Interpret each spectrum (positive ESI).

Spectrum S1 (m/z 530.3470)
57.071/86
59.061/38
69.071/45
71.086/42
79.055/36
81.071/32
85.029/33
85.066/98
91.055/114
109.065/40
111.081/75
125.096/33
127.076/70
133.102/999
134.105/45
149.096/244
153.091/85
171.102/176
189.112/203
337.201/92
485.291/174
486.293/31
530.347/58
Likely formula C31H44O6 ([M+NH4]+, ion C31H48NO6+). Class: Benzene and substituted derivatives. (p = 0.89). Retention 3.7 min.
Peak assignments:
57.071 C4H9+
69.071 C5H9+
71.086 C5H11+
85.066 C5H9O+
91.055 C7H7+
111.081 C7H11O+
127.076 C7H11O2+
133.102 C10H13+
149.096 C10H13O+
153.091 C9H13O2+
171.102 C9H15O3+
189.112 C9H17O4+
337.201 C19H29O5+
485.291 C29H41O6+
530.347 C31H48NO6+ precursor

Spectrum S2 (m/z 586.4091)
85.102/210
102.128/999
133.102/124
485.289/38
By mass alone: 133.102 C10H13+, 102.128 C6H16N+, 85.102 C6H13+. Formula candidates: C35H56NO6+ (87% of fragment height). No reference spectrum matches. Retention 3.8 min.

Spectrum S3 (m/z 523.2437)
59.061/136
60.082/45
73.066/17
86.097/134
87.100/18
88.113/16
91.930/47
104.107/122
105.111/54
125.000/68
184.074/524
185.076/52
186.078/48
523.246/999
By mass alone: 104.107 C5H14NO+, 86.097 C5H12N+, 60.082 C3H10N+, 59.061 C2H7N2+. Often a marker: 104.107 (choline); isomers are possible. No confident formula. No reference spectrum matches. Retention 3.8 min.

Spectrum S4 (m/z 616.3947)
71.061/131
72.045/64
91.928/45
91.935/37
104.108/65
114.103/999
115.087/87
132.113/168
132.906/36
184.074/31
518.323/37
By mass alone: 132.113 C5H14N3O+, 115.087 C5H11N2O+, 104.108 C5H14NO+, 72.045 C3H6NO+, 71.061 C3H7N2+. No confident formula. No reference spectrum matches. Retention 3.8 min.

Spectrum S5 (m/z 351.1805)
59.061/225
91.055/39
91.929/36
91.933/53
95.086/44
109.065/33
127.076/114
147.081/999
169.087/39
By mass alone: 59.061 C2H7N2+. Formula candidates: C20H23N4O2+ (73% of fragment height). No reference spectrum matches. Retention 3.8 min.

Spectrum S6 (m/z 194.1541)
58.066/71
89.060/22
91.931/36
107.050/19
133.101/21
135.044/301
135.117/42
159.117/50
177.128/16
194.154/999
Likely formula C12H19NO ([M+H]+, ion C12H20NO+). Retention 3.8 min.

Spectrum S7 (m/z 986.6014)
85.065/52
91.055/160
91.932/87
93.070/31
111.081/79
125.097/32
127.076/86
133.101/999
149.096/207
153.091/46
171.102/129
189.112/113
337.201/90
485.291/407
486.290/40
[2M+NH4]+ of C29H40O6, probably CCCc1ccc(C2OC(C(O)CO)C3OC(c4ccc(CCC)cc4)OC(CCC)C3O2)cc1. This ion alone may not settle the call. (p = 0.75). Retention 3.8 min.
Peak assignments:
85.065 C5H9O+
91.055 C7H7+ benzyl/tropylium
111.081 C7H11O+
127.076 C7H11O2+
133.101 C10H13+
149.096 C10H13O+
153.091 C9H13O2+
171.102 C9H15O3+
189.112 C9H17O4+
337.201 C19H29O5+
485.291 C29H41O6+

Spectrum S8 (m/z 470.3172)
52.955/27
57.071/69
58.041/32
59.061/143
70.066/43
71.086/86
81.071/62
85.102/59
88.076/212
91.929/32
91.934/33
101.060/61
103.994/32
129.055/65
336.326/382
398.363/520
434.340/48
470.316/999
By mass alone: 88.076 C4H10NO+, 85.102 C6H13+, 81.071 C6H9+, 71.086 C5H11+, 70.066 C4H8N+, 59.061 C2H7N2+, 57.071 C4H9+. No confident formula. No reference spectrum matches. Retention 3.8 min.

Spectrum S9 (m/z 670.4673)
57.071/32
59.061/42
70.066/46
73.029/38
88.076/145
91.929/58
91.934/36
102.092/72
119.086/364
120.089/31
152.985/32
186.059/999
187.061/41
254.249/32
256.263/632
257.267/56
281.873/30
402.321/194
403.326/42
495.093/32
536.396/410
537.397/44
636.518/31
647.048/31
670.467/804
By mass alone: 119.086 C9H11+, 88.076 C4H10NO+. No confident formula. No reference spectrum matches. Retention 3.8 min.

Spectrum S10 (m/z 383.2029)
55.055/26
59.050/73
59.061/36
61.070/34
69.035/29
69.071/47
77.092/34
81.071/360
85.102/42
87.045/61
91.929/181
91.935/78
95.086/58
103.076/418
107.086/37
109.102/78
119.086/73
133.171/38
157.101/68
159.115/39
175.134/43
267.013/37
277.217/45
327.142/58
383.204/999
[M+Na]+ of C18H32O7, probably Tributyl citrate, CCCCOC(=O)CC(O)(CC(=O)OCCCC)C(=O)OCCCC. A better scan would help confirm this. (p = 0.71). Retention 3.8 min.
Possible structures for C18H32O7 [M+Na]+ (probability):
0.71 Tributyl citrate, CCCCOC(=O)CC(O)(CC(=O)OCCCC)C(=O)OCCCC
0.29 other
Peak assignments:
55.055 C4H7+
59.050 C3H7O+
69.035 C4H5O+
69.071 C5H9+
81.071 C6H9+
85.102 C6H13+
87.045 C4H7O2+
95.086 C7H11+
103.076 C5H11O2+ from *C(=O)OCCCC
107.086 C8H11+
109.102 C8H13+
119.086 C9H11+
157.101 C12H13+
175.134 C9H19O3+
277.217 C16H30NaO2+
327.142 C14H24NaO7+
383.204 C18H32NaO7+ precursor

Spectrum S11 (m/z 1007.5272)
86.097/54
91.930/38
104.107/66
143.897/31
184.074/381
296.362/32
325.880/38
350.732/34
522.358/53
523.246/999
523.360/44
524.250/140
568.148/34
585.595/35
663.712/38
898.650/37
By mass alone: 104.107 C5H14NO+, 86.097 C5H12N+. No confident formula. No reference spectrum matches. Retention 3.8 min.

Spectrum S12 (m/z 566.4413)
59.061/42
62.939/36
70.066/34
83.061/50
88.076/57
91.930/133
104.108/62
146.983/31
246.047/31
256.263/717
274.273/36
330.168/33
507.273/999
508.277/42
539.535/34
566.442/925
Best ion formula, uncertain: C34H56N5O2+. This ion alone may not settle the call. Retention 3.8 min.

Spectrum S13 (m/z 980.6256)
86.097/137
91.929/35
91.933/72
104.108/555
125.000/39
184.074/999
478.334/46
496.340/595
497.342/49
By mass alone: 104.108 C5H14NO+, 86.097 C5H12N+. Often a marker: 104.108 (choline); isomers are possible. No confident formula. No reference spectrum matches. Retention 3.8 min.

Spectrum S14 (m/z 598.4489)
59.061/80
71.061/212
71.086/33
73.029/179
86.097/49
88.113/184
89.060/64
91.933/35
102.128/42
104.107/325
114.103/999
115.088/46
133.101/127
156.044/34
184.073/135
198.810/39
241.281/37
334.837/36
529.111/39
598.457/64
By mass alone: 104.107 C5H14NO+, 89.060 C4H9O2+, 88.113 C5H14N+, 73.029 C3H5O2+, 71.061 C3H7N2+, 59.061 C2H7N2+. Often a marker: 104.107 (choline); isomers are possible. No confident formula. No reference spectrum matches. Retention 3.9 min.

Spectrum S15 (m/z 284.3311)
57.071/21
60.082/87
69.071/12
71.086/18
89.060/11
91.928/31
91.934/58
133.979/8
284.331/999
[M]+ of C19H42N; a weak lead is cetrimonium, CCCCCCCCCCCCCCCC[N+](C)(C)C or something close to it. Class: Organonitrogen compounds. A better scan would help confirm this. (p = 0.59). Retention 3.9 min.
Possible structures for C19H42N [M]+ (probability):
0.59 cetrimonium, CCCCCCCCCCCCCCCC[N+](C)(C)C
0.03 trimethyl(4,8,12-trimethyltridecyl)azanium, CC(C)CCCC(C)CCCC(C)CCC[N+](C)(C)C
0.38 other
Peak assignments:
57.071 C4H9+
60.082 C3H10N+
69.071 C5H9+
71.086 C5H11+
284.331 C19H42N+ precursor

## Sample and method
Source: Homo sapiens
Mass spectrometer: Q-Exactive
Preparation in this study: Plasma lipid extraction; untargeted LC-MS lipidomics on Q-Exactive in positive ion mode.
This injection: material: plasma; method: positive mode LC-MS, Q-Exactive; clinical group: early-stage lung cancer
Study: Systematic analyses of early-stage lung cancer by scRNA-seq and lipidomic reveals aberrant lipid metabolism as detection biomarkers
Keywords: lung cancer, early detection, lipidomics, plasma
